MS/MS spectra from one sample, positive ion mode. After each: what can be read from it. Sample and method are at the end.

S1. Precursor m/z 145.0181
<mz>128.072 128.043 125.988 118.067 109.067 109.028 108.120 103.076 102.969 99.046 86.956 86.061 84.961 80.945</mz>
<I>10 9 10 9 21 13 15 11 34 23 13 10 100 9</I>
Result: Likely inorganic or metal-containing ion. This scan alone may not settle the call. Confidence 0.78. It comes off at 0.9 min.

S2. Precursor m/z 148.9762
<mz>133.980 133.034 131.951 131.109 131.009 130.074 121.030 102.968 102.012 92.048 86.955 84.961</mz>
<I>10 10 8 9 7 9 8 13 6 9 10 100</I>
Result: Likely calcium adduct ion: CaC2H5O5+. Confidence 0.74. It comes off at 1.5 min.

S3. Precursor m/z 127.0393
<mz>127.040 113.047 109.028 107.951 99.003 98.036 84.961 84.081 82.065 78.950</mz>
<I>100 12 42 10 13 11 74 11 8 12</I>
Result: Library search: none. Formula: undetermined. Losses from the precursor: H2O to 109.028. It comes off at 1.0 min.

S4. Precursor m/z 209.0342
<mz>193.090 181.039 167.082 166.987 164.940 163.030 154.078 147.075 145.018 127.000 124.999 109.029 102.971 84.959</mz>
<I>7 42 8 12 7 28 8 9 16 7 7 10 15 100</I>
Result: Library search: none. Formula: undetermined. Losses from the precursor: CO to 181.039, C3H6 to 166.987, CH2O2 to 163.030, CH2O2 + H2O to 145.018. It comes off at 1.5 min.

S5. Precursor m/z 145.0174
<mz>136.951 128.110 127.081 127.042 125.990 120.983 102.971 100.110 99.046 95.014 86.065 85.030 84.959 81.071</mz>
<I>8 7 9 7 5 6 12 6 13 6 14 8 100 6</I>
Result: Likely inorganic or metal-containing ion. Confidence 0.80. It comes off at 1.5 min.

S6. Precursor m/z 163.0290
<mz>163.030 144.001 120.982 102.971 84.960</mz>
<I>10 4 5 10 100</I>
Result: Likely inorganic or metal-containing ion. Confidence 0.80. It comes off at 1.3 min.

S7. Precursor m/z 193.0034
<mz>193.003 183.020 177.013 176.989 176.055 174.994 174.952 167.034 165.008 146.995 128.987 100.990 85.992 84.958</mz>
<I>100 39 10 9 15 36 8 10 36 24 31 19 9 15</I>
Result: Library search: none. Formula: undetermined. Losses from the precursor: H2O to 174.994, CO to 165.008, CH2O2 + H2O to 128.987. It comes off at 1.0 min.

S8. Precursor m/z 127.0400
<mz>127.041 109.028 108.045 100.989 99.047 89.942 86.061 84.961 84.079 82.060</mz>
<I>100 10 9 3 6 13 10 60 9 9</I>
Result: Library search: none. Formula: undetermined. It comes off at 1.1 min.

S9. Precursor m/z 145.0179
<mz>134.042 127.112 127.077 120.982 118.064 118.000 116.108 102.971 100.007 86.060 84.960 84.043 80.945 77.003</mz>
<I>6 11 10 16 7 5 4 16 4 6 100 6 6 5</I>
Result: Likely inorganic or metal-containing ion. Confidence 0.80. It comes off at 1.3 min.

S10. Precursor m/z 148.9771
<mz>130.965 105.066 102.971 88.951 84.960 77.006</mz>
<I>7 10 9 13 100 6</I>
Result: Likely iron adduct ion: FeC2H7NO3+. Confidence 0.96. It comes off at 1.3 min.

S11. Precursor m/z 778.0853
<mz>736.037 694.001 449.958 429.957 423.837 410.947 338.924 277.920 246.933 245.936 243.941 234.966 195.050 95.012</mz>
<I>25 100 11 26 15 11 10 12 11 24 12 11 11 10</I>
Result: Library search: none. Formula: undetermined. Losses from the precursor: C3H6 to 736.037. Fragments with one fitting formula: 95.012 C5H3O2+. It comes off at 1.5 min.

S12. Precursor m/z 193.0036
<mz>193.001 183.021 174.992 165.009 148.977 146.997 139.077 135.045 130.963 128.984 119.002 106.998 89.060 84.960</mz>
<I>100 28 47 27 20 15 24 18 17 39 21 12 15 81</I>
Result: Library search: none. Formula: undetermined. Losses from the precursor: H2O to 174.992, CO to 165.009, CH2O2 to 146.997. It comes off at 1.3 min.

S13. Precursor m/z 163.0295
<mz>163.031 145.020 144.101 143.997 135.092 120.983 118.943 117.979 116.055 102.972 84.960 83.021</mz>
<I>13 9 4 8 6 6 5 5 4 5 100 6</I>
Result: Likely inorganic or metal-containing ion. Confidence 0.80. It comes off at 1.1 min.

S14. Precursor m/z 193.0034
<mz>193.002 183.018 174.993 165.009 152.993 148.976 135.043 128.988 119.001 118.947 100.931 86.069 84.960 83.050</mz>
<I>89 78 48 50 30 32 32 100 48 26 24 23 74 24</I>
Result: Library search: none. Formula: undetermined. Losses from the precursor: H2O to 174.993, CO to 165.009, CH2O2 + H2O to 128.988. It comes off at 1.4 min.

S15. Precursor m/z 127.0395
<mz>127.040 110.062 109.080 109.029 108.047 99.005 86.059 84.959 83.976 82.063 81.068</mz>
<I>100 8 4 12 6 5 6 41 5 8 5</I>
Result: The ion is C6H7O3+. It comes off at 1.5 min.

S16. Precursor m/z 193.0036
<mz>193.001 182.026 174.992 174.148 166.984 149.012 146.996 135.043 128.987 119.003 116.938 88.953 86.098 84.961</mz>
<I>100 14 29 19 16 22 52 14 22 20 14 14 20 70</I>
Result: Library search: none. Formula: undetermined. Losses from the precursor: H2O to 174.992, CH2O2 + H2O to 128.987, C2H2O3 to 119.003. It comes off at 1.3 min.

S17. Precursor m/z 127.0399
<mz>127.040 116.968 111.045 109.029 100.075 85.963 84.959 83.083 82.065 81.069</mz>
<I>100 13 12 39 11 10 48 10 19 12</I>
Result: The ion is C6H7O3+. It comes off at 1.1 min.

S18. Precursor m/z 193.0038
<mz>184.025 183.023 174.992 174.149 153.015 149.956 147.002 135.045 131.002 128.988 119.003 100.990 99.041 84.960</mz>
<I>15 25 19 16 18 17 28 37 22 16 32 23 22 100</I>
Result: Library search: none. Formula: undetermined. Losses from the precursor: H2O to 174.992, CH2O2 + H2O to 128.988, C2H2O3 to 119.003. It comes off at 1.2 min.

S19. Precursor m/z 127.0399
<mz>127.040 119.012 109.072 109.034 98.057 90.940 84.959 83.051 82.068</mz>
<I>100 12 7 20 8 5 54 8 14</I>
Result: Tentative composition C6H7O3+. This scan alone may not settle the call. Some main peaks are unassigned, so the spectrum may be mixed. It comes off at 0.9 min.

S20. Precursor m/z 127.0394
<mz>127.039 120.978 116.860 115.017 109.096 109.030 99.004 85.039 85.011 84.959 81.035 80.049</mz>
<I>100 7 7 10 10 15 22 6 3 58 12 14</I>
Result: Tentative composition C6H7O3+. It comes off at 1.0 min.

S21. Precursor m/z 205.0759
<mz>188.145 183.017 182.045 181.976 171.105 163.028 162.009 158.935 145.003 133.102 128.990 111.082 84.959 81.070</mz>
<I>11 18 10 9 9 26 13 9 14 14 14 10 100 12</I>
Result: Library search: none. Formula: undetermined. Losses from the precursor: C3H6 to 163.028. Fragments with one fitting formula: 81.070 C6H9+. It comes off at 1.6 min.

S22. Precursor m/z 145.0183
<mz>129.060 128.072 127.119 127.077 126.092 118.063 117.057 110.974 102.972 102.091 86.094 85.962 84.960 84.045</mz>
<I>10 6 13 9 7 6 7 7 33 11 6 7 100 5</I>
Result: Likely inorganic or metal-containing ion. Confidence 0.80. It comes off at 1.5 min.

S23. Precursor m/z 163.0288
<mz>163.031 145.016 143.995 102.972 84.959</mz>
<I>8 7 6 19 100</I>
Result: Likely inorganic or metal-containing ion. Confidence 0.80. It comes off at 1.2 min.

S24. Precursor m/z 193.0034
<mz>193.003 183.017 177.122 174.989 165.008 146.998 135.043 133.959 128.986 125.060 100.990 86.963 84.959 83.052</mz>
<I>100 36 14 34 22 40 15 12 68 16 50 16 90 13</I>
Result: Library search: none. Formula: undetermined. Losses from the precursor: CO to 165.008, CH2O2 to 146.998. It comes off at 1.0 min.

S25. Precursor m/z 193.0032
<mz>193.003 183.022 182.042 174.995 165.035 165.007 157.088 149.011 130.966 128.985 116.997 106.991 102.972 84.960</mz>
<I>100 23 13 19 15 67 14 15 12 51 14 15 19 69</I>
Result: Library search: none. Formula: undetermined. It comes off at 1.3 min.

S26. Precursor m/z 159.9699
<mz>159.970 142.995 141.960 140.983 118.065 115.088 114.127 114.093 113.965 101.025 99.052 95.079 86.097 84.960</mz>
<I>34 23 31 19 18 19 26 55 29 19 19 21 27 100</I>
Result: Tentative composition C4H2NO4S+. This scan alone may not settle the call. Some main peaks are unassigned, so the spectrum may be mixed. It comes off at 1.6 min.

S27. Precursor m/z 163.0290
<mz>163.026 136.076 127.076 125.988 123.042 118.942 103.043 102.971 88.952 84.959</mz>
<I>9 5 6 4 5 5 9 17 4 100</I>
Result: Likely inorganic or metal-containing ion. Confidence 0.80. It comes off at 1.3 min.

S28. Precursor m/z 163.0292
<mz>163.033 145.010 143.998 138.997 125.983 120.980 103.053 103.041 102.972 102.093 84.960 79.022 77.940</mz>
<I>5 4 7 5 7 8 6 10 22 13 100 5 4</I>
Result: Likely inorganic or metal-containing ion. Confidence 0.80. It comes off at 1.3 min.

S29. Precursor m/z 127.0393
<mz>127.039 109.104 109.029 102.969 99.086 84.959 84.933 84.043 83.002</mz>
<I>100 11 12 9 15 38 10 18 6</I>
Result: Tentative composition C6H7O3+. It comes off at 1.5 min.

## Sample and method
MS platform: maXis
Run type: blank
Data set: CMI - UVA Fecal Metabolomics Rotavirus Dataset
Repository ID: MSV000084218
